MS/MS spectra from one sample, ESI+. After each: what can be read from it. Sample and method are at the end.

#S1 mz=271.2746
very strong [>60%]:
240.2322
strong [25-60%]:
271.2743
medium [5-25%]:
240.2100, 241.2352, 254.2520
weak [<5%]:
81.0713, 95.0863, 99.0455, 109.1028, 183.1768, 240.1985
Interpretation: Losses from the precursor: CH5N to 240.2322. Tentatively putrescine-C12:0, CCCCCCCCCCCC(=O)NCCCCN or a related isomer (C16H34N2O, [M+H]+). A better scan would help confirm this. Confidence 0.52. tR 260 s.

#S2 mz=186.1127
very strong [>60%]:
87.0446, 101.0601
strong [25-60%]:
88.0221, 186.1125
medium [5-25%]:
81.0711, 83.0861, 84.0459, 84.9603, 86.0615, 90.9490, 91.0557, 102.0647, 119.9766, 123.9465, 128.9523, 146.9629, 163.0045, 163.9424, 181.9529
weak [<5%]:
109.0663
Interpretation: Fragments: 101.0601 C5H9O2+, 87.0446 C4H7O2+. Ion formula probably C9H16NO3+. Confidence 0.78. tR 255 s.

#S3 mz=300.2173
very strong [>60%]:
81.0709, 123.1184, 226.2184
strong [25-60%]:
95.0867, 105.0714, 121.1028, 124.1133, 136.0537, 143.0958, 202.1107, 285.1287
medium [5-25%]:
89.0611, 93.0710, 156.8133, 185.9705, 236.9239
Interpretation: Losses from the precursor: C2H2O3 to 226.2184. Ion formula probably C16H30NO4+. A better scan would help confirm this. tR 252 s.

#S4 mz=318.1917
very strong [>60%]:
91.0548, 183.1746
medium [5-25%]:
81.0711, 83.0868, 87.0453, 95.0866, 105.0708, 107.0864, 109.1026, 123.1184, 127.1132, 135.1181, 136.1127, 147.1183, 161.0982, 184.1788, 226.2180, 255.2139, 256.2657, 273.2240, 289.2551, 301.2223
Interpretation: Ion formula probably C15H28NO6+. The call may need more than this one scan. Confidence 0.75. tR 267 s.

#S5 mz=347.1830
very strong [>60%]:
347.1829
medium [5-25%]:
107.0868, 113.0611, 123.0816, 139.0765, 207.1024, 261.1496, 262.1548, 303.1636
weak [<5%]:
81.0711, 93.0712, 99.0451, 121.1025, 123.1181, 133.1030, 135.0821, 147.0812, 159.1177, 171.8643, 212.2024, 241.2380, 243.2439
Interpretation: Ion formula probably C18H26F3O3+. Confidence 0.58. tR 258 s.
Possible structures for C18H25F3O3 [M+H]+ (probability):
  C=C(C)C(=O)OC(C12CC3CC(CC(C3)C1)C2)C(C)(O)C(F)(F)F: 0.48
  not listed: 0.52

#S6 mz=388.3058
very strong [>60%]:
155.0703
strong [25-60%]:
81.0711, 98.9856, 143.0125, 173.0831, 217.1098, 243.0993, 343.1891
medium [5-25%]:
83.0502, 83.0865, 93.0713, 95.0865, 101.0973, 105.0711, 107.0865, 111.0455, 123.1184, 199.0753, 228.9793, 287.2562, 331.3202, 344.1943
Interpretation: Fragment formulas: 155.0703 C8H11O3+, 101.0973 C6H13O+, 83.0865 C6H11+. Ion formula probably C21H42NO5+. tR 249 s.

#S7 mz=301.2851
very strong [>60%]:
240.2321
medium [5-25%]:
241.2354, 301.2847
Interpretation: [M+H]+ of C17H36N2O2; probably lauramidopropyl dimethylamine oxide, CCCCCCCCCCCC(=O)NCCC[N+](C)(C)[O-] or a near isomer. Likely class: Fatty Acyls. Confidence 0.76. tR 264 s.
Possible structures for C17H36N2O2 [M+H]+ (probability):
  lauramidopropyl dimethylamine oxide, CCCCCCCCCCCC(=O)NCCC[N+](C)(C)[O-]: 0.76
  not listed: 0.24

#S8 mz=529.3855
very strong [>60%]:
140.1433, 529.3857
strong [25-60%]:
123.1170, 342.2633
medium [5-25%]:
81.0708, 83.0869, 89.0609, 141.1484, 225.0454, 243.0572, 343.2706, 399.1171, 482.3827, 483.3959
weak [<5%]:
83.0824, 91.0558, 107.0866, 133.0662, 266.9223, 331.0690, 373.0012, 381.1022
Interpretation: C28H53N2O7+; most likely C28H52N2O7 as [M+H]+. No structure assigned. A better scan would help confirm this. Confidence 0.81. tR 265 s.

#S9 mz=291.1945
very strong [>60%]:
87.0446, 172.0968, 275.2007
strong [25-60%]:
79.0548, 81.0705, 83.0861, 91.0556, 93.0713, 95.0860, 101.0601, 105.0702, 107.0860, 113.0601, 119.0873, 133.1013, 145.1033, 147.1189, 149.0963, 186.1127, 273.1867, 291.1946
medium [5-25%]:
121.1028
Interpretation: Peaks explained: 273.1867 C18H25O2+, 107.0860 C8H11+, 87.0446 C4H7O2+. Ion formula probably C18H27O3+. Confidence 0.80. tR 264 s.

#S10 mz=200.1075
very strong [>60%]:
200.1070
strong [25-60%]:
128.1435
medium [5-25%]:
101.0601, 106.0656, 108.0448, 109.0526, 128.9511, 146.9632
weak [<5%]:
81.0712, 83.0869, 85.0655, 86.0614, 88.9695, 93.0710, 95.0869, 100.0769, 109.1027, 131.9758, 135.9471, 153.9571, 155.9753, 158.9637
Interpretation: Fragment formulas: 108.0448 C6H6NO+, 106.0656 C7H8N+, 100.0769 C5H10NO+, 93.0710 C7H9+, 85.0655 C5H9O+. C13H14NO+; most likely C13H13NO as [M+H]+. No structure assigned. tR 262 s.

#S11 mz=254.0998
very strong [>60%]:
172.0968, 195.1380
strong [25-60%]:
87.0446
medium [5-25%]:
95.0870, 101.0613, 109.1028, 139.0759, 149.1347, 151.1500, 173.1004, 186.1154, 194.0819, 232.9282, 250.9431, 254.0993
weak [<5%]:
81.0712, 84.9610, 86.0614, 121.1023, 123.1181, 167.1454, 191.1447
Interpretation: C10H17NNaO5+; most likely C10H17NO5 as [M+Na]+. No structure assigned. Confidence 0.75. tR 250 s.
Possible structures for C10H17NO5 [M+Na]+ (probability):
  2-[acetyl(2-acetyloxyethyl)amino]ethyl acetate, CC(=O)OCCN(CCOC(C)=O)C(C)=O: 0.38
  not listed: 0.62

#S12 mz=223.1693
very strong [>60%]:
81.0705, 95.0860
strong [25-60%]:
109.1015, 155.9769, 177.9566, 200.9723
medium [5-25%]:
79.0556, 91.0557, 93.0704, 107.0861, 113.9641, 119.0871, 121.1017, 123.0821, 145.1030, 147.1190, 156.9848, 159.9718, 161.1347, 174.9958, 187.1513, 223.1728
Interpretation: Composition C14H23O2+; not identified further. A better scan would help confirm this. Confidence 0.98. tR 259 s.

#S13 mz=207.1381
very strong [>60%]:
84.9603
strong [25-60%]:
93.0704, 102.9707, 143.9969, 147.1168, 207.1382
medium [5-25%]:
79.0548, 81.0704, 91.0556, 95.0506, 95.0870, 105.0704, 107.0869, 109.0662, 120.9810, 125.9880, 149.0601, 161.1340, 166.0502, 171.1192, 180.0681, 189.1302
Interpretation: Losses from the precursor: C2H4O2 to 147.1168. Composition C13H19O2+; not identified further. A better scan would help confirm this. Some main peaks are unassigned, so the spectrum may be mixed. tR 259 s.

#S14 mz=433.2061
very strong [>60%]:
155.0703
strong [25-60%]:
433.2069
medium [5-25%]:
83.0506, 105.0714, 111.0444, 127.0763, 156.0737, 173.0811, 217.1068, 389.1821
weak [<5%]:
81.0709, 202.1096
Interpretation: Assigned ions: 389.1821 C18H29O9+, 217.1068 C10H17O5+, 173.0811 C8H13O4+, 155.0703 C8H11O3+, 127.0763 C7H11O2+, 111.0444 C6H7O2+. Tentatively 1,4,7,14,17,20-hexaoxacyclohexacosane-8,13,21,26-tetrone, O=C1CCCCC(=O)OCCOCCOC(=O)CCCCC(=O)OCCOCCO1 (C20H32O10, [M+H]+). Likely class: Carboxylic acids and derivatives. Confidence 0.65. tR 266 s.
Possible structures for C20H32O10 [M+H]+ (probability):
  1,4,7,14,17,20-hexaoxacyclohexacosane-8,13,21,26-tetrone, O=C1CCCCC(=O)OCCOCCOC(=O)CCCCC(=O)OCCOCCO1: 0.65
  not listed: 0.35

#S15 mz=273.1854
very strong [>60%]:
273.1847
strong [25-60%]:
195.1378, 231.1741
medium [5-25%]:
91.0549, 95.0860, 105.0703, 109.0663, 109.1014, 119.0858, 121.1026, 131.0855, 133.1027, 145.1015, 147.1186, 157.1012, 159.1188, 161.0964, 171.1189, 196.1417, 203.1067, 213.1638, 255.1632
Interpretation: Losses from the precursor: C2H4O2 to 213.1638. Peaks explained: 231.1741 C16H23O+, 195.1378 C12H19O2+. Ion formula probably C18H25O2+. Confidence 0.86. tR 255 s.

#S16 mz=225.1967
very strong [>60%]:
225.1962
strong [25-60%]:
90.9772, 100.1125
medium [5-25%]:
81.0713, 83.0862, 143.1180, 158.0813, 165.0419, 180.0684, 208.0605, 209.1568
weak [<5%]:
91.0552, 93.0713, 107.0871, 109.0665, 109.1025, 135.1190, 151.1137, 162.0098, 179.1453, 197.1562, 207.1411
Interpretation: Assigned ions: 143.1180 C7H15N2O+, 100.1125 C6H14N+, 83.0862 C6H11+. [M+H]+ of C13H24N2O; probably Dicyclohexylurea, O=C(NC1CCCCC1)NC1CCCCC1 or a near isomer. tR 253 s.

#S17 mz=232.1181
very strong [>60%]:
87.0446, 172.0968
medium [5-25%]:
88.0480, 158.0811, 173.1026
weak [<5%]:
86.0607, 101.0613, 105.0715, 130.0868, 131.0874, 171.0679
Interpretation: Losses from the precursor: C2H4O2 to 172.0968. Fragments: 172.0968 C8H14NO3+, 87.0446 C4H7O2+. Tentatively 2-[acetyl(2-acetyloxyethyl)amino]ethyl acetate, CC(=O)OCCN(CCOC(C)=O)C(C)=O (C10H17NO5, [M+H]+). Likely class: Carboxylic acids and derivatives. Confidence 0.52. tR 255 s.
Possible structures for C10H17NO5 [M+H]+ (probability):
  2-[acetyl(2-acetyloxyethyl)amino]ethyl acetate, CC(=O)OCCN(CCOC(C)=O)C(C)=O: 0.52
  not listed: 0.48

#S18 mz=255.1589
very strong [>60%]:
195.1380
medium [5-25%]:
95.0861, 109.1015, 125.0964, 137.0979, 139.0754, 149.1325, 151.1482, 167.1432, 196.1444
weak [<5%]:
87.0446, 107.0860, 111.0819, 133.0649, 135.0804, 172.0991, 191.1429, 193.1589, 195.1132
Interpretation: Losses from the precursor: C2H4O2 to 195.1380, C6H10O4 to 109.1015. Main product ions: 195.1380 C12H19O2+, 139.0754 C8H11O2+, 109.1015 C8H13+. C14H23O4+; most likely C14H22O4 as [M+H]+. No structure assigned. Confidence 0.89. tR 252 s.

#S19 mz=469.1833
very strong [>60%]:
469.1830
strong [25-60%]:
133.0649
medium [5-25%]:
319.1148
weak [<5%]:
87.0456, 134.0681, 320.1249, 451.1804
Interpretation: Assigned ions: 319.1148 C15H20NaO6+, 133.0649 C9H9O+. Ion formula probably C24H30NaO8+. Confidence 0.54. tR 254 s.

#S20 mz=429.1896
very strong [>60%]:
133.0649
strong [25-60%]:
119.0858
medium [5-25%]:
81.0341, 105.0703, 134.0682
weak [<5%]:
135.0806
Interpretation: Assigned ions: 133.0649 C9H9O+, 119.0858 C9H11+, 105.0703 C8H9+, 81.0341 C5H5O+. Ion formula probably C24H29O7+. Confidence 0.88. tR 264 s.

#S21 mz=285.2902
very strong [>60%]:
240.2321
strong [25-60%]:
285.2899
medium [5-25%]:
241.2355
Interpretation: Losses from the precursor: C2H7N to 240.2321. [M+H]+ of C17H36N2O; probably N-[3-(Dimethylamino)propyl]dodecanamide, CCCCCCCCCCCC(=O)NCCCN(C)C or a near isomer. Confidence 0.90. tR 263 s.
Possible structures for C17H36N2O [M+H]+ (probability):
  N-[3-(Dimethylamino)propyl]dodecanamide, CCCCCCCCCCCC(=O)NCCCN(C)C: 0.90
  not listed: 0.10

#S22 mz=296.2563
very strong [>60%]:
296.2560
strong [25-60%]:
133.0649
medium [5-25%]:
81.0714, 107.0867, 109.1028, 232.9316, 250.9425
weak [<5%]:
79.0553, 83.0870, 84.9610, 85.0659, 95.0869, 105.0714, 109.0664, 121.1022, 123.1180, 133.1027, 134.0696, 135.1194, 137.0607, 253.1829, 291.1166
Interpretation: Ion formula probably C16H35NNaO2+. Another ion of the same compound would help confirm this. tR 263 s.

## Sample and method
Source: Zea mays
Acquired on: Q-Exactive
Sample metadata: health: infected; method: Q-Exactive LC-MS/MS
Dataset: 3D-Maize I
